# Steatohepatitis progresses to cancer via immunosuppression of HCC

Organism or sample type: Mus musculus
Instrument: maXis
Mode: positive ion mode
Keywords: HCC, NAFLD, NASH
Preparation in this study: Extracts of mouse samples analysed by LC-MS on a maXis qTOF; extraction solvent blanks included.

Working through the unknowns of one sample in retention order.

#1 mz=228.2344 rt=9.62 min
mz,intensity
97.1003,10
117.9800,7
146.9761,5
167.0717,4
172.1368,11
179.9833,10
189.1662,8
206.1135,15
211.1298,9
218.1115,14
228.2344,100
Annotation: Best ion formula, uncertain: C14H30NO+. This scan alone may not settle the call.

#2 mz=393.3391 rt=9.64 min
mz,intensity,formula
93.0708,6,C7H9+
123.0440,95,C7H7O2+
124.0469,10,
137.0609,8,C8H9O2+
231.1449,7,
250.1279,8,
267.1595,7,
280.0476,7,
345.2437,7,
347.2645,14,
348.2592,13,
349.2647,7,
375.3298,100,C25H43O2+
376.3386,10,
378.3337,7,
383.2649,7,
391.2419,7,
393.3375,40,precursor
Annotation: Best ion formula, uncertain: C25H45O3+. This scan alone may not settle the call.

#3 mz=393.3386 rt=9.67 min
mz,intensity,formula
79.0562,7,
123.0444,100,C7H7O2+
124.0483,7,
142.1290,8,
149.1381,6,
159.1183,7,C12H15+
197.1354,7,
219.1832,10,
287.2739,10,C21H35+
293.2441,7,
302.9545,9,
307.1653,8,
347.2604,21,
375.2887,12,
375.3270,100,C25H43O2+
376.3237,17,
386.2310,8,
393.3334,62,precursor
Annotation: C25H45O3+; most likely C25H44O3 as [M+H]+. No structure assigned. This scan alone may not settle the call.

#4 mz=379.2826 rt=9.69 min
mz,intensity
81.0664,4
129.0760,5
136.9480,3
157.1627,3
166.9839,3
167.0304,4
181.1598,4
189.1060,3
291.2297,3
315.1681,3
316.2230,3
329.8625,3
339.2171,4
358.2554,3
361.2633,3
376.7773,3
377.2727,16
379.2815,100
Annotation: Composition C21H40NaO4+; not identified further. Another ion of the same compound would help confirm this.

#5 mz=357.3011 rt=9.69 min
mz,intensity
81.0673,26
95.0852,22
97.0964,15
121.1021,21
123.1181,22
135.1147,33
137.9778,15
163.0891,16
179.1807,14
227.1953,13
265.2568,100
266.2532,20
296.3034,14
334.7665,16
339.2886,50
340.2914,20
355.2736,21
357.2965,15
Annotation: Composition C21H41O4+; not identified further. Some main peaks are unassigned, so the spectrum may be mixed.

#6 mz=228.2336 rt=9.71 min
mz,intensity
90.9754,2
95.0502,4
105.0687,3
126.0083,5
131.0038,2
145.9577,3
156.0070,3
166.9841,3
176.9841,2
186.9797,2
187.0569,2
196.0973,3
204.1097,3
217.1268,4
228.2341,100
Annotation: Best ion formula, uncertain: C14H30NO+. This scan alone may not settle the call.

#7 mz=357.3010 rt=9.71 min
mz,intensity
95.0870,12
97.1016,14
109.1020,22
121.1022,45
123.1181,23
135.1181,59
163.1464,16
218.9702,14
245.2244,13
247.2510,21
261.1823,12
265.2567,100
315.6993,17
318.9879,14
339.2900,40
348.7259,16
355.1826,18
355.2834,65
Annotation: C21H41O4+; most likely C21H40O4 as [M+H]+. No structure assigned.

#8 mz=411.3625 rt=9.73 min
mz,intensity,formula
95.0854,21,C7H11+
109.1011,16,C8H13+
135.1174,17,C10H15+
147.1149,16,
177.1644,17,C13H21+
187.1473,15,C14H19+
189.1632,28,C14H21+
191.1810,17,C14H23+
201.1650,15,C15H21+
203.1800,40,C15H23+
204.1846,20,
205.1954,18,C15H25+
207.1800,22,
215.1784,15,C16H23+
217.1953,16,C16H25+
363.2699,15,
393.3495,19,C29H45+
411.3632,100,precursor
Annotation: Best ion formula, uncertain: C29H47O+.

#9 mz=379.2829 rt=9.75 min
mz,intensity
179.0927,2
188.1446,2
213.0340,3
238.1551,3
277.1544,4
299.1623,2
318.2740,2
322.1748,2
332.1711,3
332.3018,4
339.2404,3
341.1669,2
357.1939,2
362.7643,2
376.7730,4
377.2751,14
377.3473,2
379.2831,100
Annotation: Composition C21H40NaO4+; not identified further. Another ion of the same compound would help confirm this.

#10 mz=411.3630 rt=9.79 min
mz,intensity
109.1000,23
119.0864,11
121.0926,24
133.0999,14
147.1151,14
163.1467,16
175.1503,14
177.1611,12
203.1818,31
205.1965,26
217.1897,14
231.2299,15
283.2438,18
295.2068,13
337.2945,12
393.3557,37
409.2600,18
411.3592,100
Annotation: Best ion formula, uncertain: C29H47O+.

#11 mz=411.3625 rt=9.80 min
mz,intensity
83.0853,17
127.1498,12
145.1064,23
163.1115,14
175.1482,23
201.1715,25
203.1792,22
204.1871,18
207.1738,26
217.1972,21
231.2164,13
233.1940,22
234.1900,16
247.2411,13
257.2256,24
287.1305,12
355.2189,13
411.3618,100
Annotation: Composition C29H47O+; not identified further. This scan alone may not settle the call.

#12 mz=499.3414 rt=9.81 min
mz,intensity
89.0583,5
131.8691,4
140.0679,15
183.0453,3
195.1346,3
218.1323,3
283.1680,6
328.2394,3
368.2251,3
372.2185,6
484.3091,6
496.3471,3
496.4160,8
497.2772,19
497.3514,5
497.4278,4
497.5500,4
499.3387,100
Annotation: Small ions: 89.0583 C4H9O2+. Commonly read as 89.0583 (polyethylene glycol unit), though other structures fit.

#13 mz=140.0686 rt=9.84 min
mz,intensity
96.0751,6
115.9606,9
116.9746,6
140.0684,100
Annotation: Best ion formula, uncertain: C5H11NNaO2+. Another ion of the same compound would help confirm this.

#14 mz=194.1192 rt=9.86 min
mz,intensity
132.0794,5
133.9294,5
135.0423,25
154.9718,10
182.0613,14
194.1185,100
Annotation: Composition C11H16NO2+; not identified further. This scan alone may not settle the call.

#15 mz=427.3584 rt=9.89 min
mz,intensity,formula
107.0825,9,
133.1020,9,C10H13+
161.1332,12,C12H17+
163.1478,8,C12H19+
175.1499,17,C13H19+
177.1644,27,C13H21+
187.1532,10,
189.1646,13,C14H21+
193.1568,9,
201.1675,15,
203.1831,15,
205.1644,11,
207.1756,15,C14H23O+
215.1797,20,C16H23+
409.3487,64,C29H45O+
410.3501,13,
425.2876,60,
427.3568,100,precursor
Annotation: C29H47O2+; most likely C29H46O2 as [M+H]+. No structure assigned.

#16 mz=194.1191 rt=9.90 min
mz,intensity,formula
86.0671,11,
135.0440,54,C8H7O2+
170.1098,10,
175.1521,11,
194.1177,100,precursor
Annotation: Composition C11H16NO2+; not identified further. This scan alone may not settle the call.

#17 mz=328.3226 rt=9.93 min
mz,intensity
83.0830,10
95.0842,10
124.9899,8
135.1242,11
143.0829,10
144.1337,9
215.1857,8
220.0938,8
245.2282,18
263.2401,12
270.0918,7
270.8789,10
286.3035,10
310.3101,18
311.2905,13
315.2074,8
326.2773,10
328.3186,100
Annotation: Best ion formula, uncertain: C20H42NO2+.

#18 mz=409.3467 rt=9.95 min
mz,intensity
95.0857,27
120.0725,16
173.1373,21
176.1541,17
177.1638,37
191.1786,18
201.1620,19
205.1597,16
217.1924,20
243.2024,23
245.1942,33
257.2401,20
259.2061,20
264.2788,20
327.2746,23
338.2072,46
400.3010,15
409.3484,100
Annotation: Best ion formula, uncertain: C29H45O+. This scan alone may not settle the call. Some main peaks are unassigned, so the spectrum may be mixed.

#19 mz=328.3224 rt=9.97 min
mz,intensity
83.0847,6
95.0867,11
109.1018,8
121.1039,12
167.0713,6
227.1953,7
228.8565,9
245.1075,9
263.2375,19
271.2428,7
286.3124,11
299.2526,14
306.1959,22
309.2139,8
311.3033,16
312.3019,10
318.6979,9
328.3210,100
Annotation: Best ion formula, uncertain: C20H42NO2+.

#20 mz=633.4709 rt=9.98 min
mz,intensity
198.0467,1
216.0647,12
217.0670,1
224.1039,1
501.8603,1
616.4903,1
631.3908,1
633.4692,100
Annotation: Best ion formula, uncertain: C36H66NaO7+. Another ion of the same compound would help confirm this.

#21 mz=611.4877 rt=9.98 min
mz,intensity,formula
123.1172,14,C9H15+
145.0969,16,
173.1194,12,C9H17O3+
243.2115,28,C18H27+
261.2232,36,C18H29O+
279.2340,100,C18H31O2+
280.2352,33,
297.2499,40,
298.2463,14,
575.4638,48,C36H63O5+
576.5000,12,
591.2605,13,
593.4787,49,C36H65O6+
594.4724,30,
596.4900,20,
608.4525,20,
609.2722,20,
611.4824,94,precursor
Annotation: Best ion formula, uncertain: C36H67O7+.

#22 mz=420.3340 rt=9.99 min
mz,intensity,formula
80.0169,2,
99.1160,4,C7H15+
123.0411,3,
124.0490,3,
155.0111,6,
161.8994,2,
171.1388,100,C10H19O2+
172.1467,12,
172.9425,2,
183.0449,2,
249.2671,2,
341.1557,2,
381.0153,3,
401.3390,2,
401.3685,3,
403.3051,2,
418.3022,2,
420.3303,4,precursor
Annotation: Likely Triethylene glycol bis(2-ethylhexanoate), CCCCC(CC)C(=O)OCCOCCOCCOC(=O)C(CC)CCCC or a close isomer (C22H42O6, [M+NH4]+). This scan alone may not settle the call.
Chance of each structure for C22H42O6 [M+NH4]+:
Triethylene glycol bis(2-ethylhexanoate), CCCCC(CC)C(=O)OCCOCCOCCOC(=O)C(CC)CCCC, p=27%
something else, p=73%

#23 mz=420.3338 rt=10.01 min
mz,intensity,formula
97.0996,3,
109.0985,2,
123.0450,4,C7H7O2+
138.0630,3,
147.1154,2,
155.0097,3,
171.1381,100,C10H19O2+
172.1413,10,
183.0435,3,
225.0042,2,
254.9161,3,
317.1492,2,
369.2101,4,
401.3408,4,
402.3534,2,
403.3214,3,
416.8029,2,
420.3279,5,precursor
Annotation: Best ion formula, uncertain: C22H46NO6+.

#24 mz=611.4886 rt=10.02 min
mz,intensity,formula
105.0683,21,
121.0997,30,C9H13+
135.1158,19,C10H15+
187.1231,15,
243.2078,16,
261.2224,30,C18H29O+
262.2242,15,
279.2344,100,C18H31O2+
280.2342,23,
297.2505,26,
315.0072,18,
518.2804,15,
557.4514,25,C36H61O4+
575.4599,70,
576.4789,23,
593.4741,78,C36H65O6+
594.4878,53,
611.4886,51,precursor
Annotation: Best ion formula, uncertain: C36H67O7+.
Chance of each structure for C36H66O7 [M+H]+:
COC(CC(CC(OC)OC)CC1CCC(C)C2C(O)C3C(C)C4(C)C(O)C(C(C)O)C(C)CC4(C)CC3(C)CC12)OC, p=10%
CCCCCCCCCCCCCC(O)C1CCC(C(O)CCCCC(O)CCCCCC2CC(CC(C)=O)C(=O)O2)O1, p=6%
something else, p=84%

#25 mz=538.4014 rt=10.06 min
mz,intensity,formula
142.0270,100,C2H9NO4P+
147.1158,8,C11H15+
162.1367,8,
163.1492,4,C12H19+
184.0731,5,C5H15NO4P+
217.1436,4,
217.1945,6,C16H25+
243.2052,11,
257.2304,4,
397.3830,44,C29H49+
398.3859,12,
409.3491,5,
433.2401,4,
461.7477,4,
497.3566,5,
520.4089,6,
535.2990,5,
535.3766,4,
Annotation: [M+H]+ of C31H56NO4P; a weak lead is CCC(CCC(C)C1CCC2C3CC=C4CC(OP(=O)(O)OCCN)CCC4(C)C3CCC12C)C(C)C or something close to it. Likely class: Steroids and steroid derivatives.
Chance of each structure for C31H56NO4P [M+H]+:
CCC(CCC(C)C1CCC2C3CC=C4CC(OP(=O)(O)OCCN)CCC4(C)C3CCC12C)C(C)C, p=22%
something else, p=78%
